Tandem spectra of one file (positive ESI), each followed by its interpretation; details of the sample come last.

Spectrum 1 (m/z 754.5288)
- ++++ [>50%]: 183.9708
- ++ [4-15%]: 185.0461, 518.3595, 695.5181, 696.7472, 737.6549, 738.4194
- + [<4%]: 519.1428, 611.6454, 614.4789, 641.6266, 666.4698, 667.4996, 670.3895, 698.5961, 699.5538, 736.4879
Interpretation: Tentative formulas, best first: C42H78NO6P2+ (score 0.18, explains 54%). Eluted at 46.7 min.

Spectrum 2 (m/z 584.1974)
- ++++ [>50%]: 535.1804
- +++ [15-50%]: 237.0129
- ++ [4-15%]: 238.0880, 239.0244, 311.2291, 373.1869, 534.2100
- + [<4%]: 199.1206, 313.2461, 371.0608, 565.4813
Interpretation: Best ion formula, uncertain: C26H34NO14+. This scan alone may not settle the call. Eluted at 48.2 min.

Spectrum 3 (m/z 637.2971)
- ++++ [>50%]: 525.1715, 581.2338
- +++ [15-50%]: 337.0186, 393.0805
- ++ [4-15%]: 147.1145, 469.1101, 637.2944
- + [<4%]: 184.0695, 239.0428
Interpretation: Tentative formulas, best first: C31H45N2O12+ (score 0.15, explains 92%). Mass differences fit C4H8 to 581.2338. Eluted at 40.7 min.

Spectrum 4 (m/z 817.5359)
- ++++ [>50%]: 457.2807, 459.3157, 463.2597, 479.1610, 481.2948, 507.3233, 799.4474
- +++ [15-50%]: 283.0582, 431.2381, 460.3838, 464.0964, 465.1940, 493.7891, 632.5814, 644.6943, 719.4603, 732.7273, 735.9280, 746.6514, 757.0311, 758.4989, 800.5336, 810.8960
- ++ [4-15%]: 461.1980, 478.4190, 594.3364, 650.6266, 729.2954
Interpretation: Best ion formula, uncertain: C42H78N2O11P+. This scan alone may not settle the call. Eluted at 39.9 min.

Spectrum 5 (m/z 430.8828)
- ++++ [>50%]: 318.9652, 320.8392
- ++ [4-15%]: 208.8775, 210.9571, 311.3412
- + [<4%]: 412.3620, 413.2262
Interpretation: Reads as inorganic or metal-containing ion. Eluted at 44.3 min.

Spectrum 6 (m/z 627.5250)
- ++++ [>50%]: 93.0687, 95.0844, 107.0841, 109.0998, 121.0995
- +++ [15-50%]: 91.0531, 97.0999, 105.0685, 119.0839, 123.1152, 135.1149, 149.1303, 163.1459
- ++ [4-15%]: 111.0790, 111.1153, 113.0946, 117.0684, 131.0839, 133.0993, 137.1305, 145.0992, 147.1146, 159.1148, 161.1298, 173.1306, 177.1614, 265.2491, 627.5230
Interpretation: Best ion formula, uncertain: C41H69O4+. The selected precursor is its M+2 isotope peak. Eluted at 47.7 min.

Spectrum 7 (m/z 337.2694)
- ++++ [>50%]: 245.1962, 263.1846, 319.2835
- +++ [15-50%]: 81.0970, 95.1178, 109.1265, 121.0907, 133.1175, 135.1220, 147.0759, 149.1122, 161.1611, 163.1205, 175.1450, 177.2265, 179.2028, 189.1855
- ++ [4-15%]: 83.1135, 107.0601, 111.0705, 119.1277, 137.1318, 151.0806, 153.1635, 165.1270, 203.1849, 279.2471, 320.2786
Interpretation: Fragments with one fitting formula: 153.1635 C11H21+, 137.1318 C10H17+, 107.0601 C6H7N2+. Eluted at 44.0 min.

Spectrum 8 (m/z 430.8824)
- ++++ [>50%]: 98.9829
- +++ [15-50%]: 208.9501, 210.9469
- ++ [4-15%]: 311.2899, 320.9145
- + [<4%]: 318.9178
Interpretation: Reads as inorganic or metal-containing ion. Eluted at 41.3 min.

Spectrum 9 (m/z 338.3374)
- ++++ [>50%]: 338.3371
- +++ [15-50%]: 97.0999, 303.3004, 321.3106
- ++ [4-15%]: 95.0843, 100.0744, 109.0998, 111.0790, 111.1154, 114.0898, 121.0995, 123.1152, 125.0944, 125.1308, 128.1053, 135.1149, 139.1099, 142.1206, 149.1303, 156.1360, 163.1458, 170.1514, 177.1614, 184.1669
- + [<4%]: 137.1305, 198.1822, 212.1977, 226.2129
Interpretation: Mass differences fit NH3 to 321.3106, H2O + NH3 to 303.3004. Eluted at 40.3 min.

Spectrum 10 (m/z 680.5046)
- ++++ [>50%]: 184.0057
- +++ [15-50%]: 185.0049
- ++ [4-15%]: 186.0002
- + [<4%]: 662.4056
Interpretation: Reads as inorganic or metal-containing ion. This scan alone may not settle the call. Eluted at 46.6 min.

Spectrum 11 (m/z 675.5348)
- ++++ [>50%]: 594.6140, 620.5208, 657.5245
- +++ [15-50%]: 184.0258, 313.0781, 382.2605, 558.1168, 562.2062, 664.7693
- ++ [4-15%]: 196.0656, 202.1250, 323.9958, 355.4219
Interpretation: Best ion formula, uncertain: C43H72NaO4+. This ion alone may not settle the call. Eluted at 47.2 min.

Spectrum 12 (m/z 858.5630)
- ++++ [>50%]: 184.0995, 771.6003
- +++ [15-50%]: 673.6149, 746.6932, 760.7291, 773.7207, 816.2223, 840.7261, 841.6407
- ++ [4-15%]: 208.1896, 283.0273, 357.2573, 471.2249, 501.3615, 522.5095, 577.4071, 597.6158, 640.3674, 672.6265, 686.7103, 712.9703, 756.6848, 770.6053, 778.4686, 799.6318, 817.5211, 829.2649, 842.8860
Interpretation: Best ion formula, uncertain: C44H81N3O11P+. This ion alone may not settle the call. Eluted at 40.0 min.

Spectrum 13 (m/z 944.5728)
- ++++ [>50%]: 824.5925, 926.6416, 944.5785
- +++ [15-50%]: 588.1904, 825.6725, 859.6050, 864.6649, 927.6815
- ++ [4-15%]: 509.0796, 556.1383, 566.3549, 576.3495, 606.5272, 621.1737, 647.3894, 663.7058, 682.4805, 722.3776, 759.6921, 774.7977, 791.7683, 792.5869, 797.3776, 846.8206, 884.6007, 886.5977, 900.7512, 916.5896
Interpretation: Best ion formula, uncertain: C52H82NO14+. This scan alone may not settle the call. Eluted at 42.5 min.

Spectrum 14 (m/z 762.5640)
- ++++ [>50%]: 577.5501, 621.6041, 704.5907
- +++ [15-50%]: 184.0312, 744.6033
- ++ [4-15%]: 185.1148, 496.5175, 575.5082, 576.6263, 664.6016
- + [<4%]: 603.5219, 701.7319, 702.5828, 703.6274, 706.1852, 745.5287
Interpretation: Best ion formula, uncertain: C41H81NO9P+. Eluted at 48.5 min.

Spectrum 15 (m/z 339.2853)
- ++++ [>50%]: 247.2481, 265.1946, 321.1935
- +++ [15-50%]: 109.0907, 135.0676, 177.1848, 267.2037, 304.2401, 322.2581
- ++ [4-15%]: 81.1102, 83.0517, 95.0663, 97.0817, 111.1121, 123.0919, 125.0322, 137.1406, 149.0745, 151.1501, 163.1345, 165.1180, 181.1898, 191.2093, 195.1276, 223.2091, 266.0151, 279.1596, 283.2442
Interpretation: Mass differences fit NH3 to 322.2581. Fragments with one fitting formula: 123.0919 C7H11N2+. Eluted at 44.7 min.

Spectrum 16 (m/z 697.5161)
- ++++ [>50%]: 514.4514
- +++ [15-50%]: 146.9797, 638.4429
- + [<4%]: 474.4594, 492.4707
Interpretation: Tentative formulas, best first: C42H69N2O6+ (score 0.24, explains 92%). Mass differences fit C3H9N to 638.4429. Eluted at 45.5 min.

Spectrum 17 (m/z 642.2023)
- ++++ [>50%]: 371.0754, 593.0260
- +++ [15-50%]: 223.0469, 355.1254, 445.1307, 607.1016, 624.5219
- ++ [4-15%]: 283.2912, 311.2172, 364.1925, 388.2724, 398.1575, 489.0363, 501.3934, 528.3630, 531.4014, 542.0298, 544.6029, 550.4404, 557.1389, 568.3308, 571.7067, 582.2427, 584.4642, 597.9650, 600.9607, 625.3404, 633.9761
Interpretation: Best ion formula, uncertain: C28H36NO16+. Eluted at 43.1 min.

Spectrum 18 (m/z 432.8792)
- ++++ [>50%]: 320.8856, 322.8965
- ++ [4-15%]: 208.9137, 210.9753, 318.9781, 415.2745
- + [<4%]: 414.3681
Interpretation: Reads as inorganic or metal-containing ion. This scan alone may not settle the call. Eluted at 40.6 min.

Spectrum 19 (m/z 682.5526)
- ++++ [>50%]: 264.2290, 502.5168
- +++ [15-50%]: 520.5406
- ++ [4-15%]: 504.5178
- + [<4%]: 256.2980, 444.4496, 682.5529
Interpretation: Reads as inorganic or metal-containing ion. This scan alone may not settle the call. Eluted at 41.9 min.

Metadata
Species: Homo sapiens
Acquired on: LTQ Orbitrap Velos
Extract: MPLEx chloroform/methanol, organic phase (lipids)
Strain: Calu-3
Material: cultured lung cells, lipid extract
Time: 24 h
Method: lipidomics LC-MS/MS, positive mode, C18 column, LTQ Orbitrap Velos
Treatment: pandemic H1N1 influenza virus (Cal04)
Study: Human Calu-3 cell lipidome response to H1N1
